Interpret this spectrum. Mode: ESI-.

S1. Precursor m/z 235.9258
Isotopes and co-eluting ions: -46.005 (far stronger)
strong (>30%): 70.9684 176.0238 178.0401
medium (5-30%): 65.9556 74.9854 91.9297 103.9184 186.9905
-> Likely inorganic or metal-containing ion. This scan alone may not settle the call. (p = 0.78). RT = 7.5 min Collision energy 21.5.

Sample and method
Sample origin: Solanum lycopersicum
MS platform: Thermo Q Exactive Plus Orbitrap
Study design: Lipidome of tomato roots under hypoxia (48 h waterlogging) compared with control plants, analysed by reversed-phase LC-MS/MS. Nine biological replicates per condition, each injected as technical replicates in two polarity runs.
Strain: Moneymaker
Treatment: control (no waterlogging)
Material: roots
Extract: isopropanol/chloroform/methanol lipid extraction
Method: C30 reversed phase, negative mode
Data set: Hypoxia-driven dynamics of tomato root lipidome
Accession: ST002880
